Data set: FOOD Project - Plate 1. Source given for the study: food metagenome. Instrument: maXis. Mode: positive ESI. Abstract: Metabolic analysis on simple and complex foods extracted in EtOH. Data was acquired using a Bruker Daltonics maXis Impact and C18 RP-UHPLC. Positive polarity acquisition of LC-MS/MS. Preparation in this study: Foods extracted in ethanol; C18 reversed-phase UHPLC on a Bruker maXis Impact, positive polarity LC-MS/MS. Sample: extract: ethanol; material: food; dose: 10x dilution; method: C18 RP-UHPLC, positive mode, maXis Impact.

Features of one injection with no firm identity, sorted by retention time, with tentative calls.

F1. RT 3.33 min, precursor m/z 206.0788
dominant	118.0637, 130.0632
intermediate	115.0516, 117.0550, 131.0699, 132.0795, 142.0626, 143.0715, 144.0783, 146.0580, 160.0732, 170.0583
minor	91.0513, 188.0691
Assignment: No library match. Formula: undetermined. Precursor loses 2 H2O to 170.0583, C2H4O2 to 146.0580, CH2O2 + H2O to 142.0626. Fragments with one fitting formula: 117.0550 C5H9O3+.

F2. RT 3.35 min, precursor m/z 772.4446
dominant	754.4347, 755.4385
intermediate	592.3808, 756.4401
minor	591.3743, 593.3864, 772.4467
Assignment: Tentative composition C39H66NO14+.

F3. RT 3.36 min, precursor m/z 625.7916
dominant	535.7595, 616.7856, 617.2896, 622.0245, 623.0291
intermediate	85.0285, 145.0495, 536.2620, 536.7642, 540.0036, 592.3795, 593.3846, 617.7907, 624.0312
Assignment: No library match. Formula: undetermined. Fragments with one fitting formula: 85.0285 C4H5O2+.

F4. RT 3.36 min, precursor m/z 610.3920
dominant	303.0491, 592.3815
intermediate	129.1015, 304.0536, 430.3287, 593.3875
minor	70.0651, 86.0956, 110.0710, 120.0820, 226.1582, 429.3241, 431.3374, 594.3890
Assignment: Tentative composition C26H58NO14+. The selected precursor is its M+2 isotope peak.

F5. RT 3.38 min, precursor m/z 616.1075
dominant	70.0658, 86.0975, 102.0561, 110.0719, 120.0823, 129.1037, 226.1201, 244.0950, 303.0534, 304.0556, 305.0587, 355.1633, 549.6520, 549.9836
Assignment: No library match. Formula: undetermined. Fragments with one fitting formula: 70.0658 C4H8N+. Commonly read as 70.0658 (proline immonium), though other structures fit.

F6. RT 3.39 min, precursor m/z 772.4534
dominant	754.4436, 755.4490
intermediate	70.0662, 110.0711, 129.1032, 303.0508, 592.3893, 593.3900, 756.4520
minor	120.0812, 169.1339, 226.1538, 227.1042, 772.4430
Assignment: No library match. Formula: undetermined. Precursor loses H2O to 754.4436, C6H12O6 to 592.3893. Fragments with one fitting formula: 169.1339 C9H17N2O+, 120.0812 C8H10N+, 110.0711 C5H8N3+.

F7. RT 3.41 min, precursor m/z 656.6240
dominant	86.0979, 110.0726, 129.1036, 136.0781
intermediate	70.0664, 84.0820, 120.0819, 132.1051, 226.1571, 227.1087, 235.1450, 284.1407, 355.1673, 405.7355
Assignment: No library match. Formula: undetermined.

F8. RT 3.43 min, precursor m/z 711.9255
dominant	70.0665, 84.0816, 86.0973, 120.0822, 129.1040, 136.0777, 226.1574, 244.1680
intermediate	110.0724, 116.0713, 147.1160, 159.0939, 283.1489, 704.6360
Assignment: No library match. Formula: undetermined. Fragments with one fitting formula: 116.0713 C5H10NO2+, 86.0973 C5H12N+. Commonly read as 86.0973 (leucine or isoleucine immonium), though other structures fit.

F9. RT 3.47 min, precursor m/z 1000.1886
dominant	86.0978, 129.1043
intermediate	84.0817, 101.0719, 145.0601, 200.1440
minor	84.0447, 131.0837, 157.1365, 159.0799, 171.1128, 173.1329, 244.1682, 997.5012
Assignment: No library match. Formula: undetermined. Fragments with one fitting formula: 173.1329 C13H17+, 84.0447 C4H6NO+.

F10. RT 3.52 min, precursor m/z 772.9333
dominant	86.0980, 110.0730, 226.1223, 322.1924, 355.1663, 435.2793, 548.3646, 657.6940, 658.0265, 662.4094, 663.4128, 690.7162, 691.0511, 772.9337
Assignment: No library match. Formula: undetermined.

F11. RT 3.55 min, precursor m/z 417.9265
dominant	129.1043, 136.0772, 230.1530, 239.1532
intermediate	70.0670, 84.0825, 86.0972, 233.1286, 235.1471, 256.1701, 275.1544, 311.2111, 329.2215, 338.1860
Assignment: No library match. Formula: undetermined. Fragments with one fitting formula: 86.0972 C5H12N+. Commonly read as 86.0972 (leucine or isoleucine immonium), though other structures fit.

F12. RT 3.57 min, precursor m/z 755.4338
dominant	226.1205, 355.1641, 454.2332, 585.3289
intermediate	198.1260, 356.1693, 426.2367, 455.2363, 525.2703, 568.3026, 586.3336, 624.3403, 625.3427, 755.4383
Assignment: Likely formula C34H58N8O11 ([M+H]+, ion C34H59N8O11+). (p = 0.90)

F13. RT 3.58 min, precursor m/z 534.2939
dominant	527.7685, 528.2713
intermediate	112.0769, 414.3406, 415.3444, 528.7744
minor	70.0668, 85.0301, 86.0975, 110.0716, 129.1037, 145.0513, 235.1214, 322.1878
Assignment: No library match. Formula: undetermined. Fragments with one fitting formula: 145.0513 C7H5N4+, 110.0716 C5H8N3+.

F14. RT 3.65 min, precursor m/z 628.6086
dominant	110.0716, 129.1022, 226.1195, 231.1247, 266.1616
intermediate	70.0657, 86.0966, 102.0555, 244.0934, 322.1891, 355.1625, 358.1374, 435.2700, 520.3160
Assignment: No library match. Formula: undetermined. Fragments with one fitting formula: 129.1022 C6H13N2O+, 110.0716 C5H8N3+, 102.0555 C4H8NO2+, 86.0966 C5H12N+, 70.0657 C4H8N+. Commonly read as 110.0716 (histidine immonium), 86.0966 (leucine or isoleucine immonium), though other structures fit.

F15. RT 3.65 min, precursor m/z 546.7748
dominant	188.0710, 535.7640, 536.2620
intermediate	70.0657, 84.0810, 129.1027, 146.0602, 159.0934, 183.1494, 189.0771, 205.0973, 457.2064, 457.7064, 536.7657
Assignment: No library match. Formula: undetermined. Fragments with one fitting formula: 129.1027 C6H13N2O+, 84.0810 C5H10N+, 70.0657 C4H8N+. Commonly read as 70.0657 (proline immonium), though other structures fit.

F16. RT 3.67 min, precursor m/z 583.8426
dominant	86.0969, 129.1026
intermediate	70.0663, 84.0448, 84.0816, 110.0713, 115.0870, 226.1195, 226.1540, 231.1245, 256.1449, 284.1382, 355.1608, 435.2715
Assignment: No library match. Formula: undetermined. Fragments with one fitting formula: 129.1026 C6H13N2O+, 115.0870 C5H11N2O+, 110.0713 C5H8N3+, 86.0969 C5H12N+, 84.0448 C4H6NO+. Commonly read as 110.0713 (histidine immonium), 86.0969 (leucine or isoleucine immonium), 84.0448 (glutamate or glutamine fragment), though other structures fit.

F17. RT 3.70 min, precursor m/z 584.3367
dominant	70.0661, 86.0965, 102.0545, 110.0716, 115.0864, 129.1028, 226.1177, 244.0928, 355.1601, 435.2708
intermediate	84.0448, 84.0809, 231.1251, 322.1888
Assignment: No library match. Formula: undetermined. Fragments with one fitting formula: 129.1028 C6H13N2O+, 115.0864 C5H11N2O+, 110.0716 C5H8N3+, 102.0545 C4H8NO2+, 86.0965 C5H12N+, 84.0809 C5H10N+, 84.0448 C4H6NO+. Commonly read as 110.0716 (histidine immonium), 86.0965 (leucine or isoleucine immonium), 84.0809 (lysine or pipecolate immonium), though other structures fit.

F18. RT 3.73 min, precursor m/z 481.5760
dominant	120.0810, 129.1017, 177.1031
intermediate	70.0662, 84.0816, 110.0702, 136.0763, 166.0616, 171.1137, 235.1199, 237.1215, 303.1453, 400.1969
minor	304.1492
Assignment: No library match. Formula: undetermined. Fragments with one fitting formula: 136.0763 C8H10NO+, 120.0810 C8H10N+, 84.0816 C5H10N+. Commonly read as 120.0810 (phenylalanine immonium), though other structures fit.

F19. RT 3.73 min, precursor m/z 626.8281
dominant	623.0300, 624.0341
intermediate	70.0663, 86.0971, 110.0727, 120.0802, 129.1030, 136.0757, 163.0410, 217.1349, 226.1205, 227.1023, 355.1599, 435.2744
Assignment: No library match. Formula: undetermined. Fragments with one fitting formula: 136.0757 C8H10NO+, 129.1030 C6H13N2O+, 86.0971 C5H12N+. Commonly read as 136.0757 (tyrosine immonium), 86.0971 (leucine or isoleucine immonium), though other structures fit.

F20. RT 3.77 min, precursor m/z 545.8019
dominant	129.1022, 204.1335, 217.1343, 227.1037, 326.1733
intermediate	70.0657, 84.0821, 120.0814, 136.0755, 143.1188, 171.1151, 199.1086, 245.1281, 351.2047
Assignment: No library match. Formula: undetermined. Fragments with one fitting formula: 143.1188 C7H15N2O+, 129.1022 C6H13N2O+, 120.0814 C8H10N+, 70.0657 C4H8N+. Commonly read as 120.0814 (phenylalanine immonium), 70.0657 (proline immonium), though other structures fit.

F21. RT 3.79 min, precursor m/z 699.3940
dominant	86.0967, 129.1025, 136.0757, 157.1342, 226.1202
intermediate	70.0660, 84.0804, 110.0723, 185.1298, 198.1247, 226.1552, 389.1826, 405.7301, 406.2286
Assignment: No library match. Formula: undetermined. Fragments with one fitting formula: 157.1342 C8H17N2O+, 136.0757 C8H10NO+, 129.1025 C6H13N2O+, 86.0967 C5H12N+, 84.0804 C5H10N+. Commonly read as 136.0757 (tyrosine immonium), 86.0967 (leucine or isoleucine immonium), 84.0804 (lysine or pipecolate immonium), though other structures fit.

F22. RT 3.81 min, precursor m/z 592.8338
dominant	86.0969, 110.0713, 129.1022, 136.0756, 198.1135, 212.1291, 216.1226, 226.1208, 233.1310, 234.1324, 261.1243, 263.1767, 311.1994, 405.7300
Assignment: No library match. Formula: undetermined. Fragments with one fitting formula: 129.1022 C6H13N2O+, 110.0713 C5H8N3+, 86.0969 C5H12N+. Commonly read as 110.0713 (histidine immonium), 86.0969 (leucine or isoleucine immonium), though other structures fit.

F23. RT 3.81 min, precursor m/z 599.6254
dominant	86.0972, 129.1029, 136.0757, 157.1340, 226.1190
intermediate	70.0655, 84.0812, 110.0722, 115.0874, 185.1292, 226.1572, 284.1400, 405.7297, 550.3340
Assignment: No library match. Formula: undetermined. Fragments with one fitting formula: 157.1340 C8H17N2O+, 136.0757 C8H10NO+, 129.1029 C6H13N2O+, 115.0874 C5H11N2O+, 86.0972 C5H12N+, 84.0812 C5H10N+, 70.0655 C4H8N+. Commonly read as 136.0757 (tyrosine immonium), 86.0972 (leucine or isoleucine immonium), 84.0812 (lysine or pipecolate immonium), though other structures fit.

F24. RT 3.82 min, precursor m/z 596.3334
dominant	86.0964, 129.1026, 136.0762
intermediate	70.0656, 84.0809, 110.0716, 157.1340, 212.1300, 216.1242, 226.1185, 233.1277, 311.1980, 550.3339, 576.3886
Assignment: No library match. Formula: undetermined. Fragments with one fitting formula: 157.1340 C8H17N2O+, 136.0762 C8H10NO+, 129.1026 C6H13N2O+, 110.0716 C5H8N3+, 86.0964 C5H12N+, 84.0809 C5H10N+, 70.0656 C4H8N+. Commonly read as 136.0762 (tyrosine immonium), 110.0716 (histidine immonium), 86.0964 (leucine or isoleucine immonium), though other structures fit.

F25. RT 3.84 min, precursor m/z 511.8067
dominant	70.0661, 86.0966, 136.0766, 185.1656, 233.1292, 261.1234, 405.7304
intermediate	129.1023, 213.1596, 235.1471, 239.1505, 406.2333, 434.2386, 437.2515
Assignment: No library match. Formula: undetermined. Fragments with one fitting formula: 136.0766 C8H10NO+, 129.1023 C6H13N2O+, 86.0966 C5H12N+. Commonly read as 136.0766 (tyrosine immonium), 86.0966 (leucine or isoleucine immonium), though other structures fit.

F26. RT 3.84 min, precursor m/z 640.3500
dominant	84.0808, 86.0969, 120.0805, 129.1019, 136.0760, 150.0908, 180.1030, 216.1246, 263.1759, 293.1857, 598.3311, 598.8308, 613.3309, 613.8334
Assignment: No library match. Formula: undetermined. Fragments with one fitting formula: 136.0760 C8H10NO+, 120.0805 C8H10N+, 86.0969 C5H12N+, 84.0808 C5H10N+. Commonly read as 136.0760 (tyrosine immonium), 120.0805 (phenylalanine immonium), 86.0969 (leucine or isoleucine immonium), though other structures fit.

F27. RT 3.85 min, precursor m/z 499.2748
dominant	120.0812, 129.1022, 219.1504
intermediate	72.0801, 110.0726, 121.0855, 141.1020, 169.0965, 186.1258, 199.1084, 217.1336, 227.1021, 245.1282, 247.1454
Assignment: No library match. Formula: undetermined. Fragments with one fitting formula: 129.1022 C6H13N2O+, 120.0812 C8H10N+. Commonly read as 120.0812 (phenylalanine immonium), though other structures fit.

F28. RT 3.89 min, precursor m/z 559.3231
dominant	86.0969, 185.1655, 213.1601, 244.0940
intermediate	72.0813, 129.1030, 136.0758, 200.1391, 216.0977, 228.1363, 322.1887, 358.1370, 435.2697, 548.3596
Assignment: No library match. Formula: undetermined. Fragments with one fitting formula: 136.0758 C8H10NO+, 129.1030 C6H13N2O+, 86.0969 C5H12N+, 72.0813 C4H10N+. Commonly read as 86.0969 (leucine or isoleucine immonium), though other structures fit.

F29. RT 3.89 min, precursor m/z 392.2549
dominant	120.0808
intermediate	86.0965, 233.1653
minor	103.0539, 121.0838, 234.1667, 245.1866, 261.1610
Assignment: [M+H]+ of C21H33N3O4; a weak lead is Phe-Leu-Ile, CCC(C)C(NC(=O)C(CC(C)C)NC(=O)C(N)Cc1ccccc1)C(=O)O or something close to it. Likely class: Polypeptides. (p = 0.53)
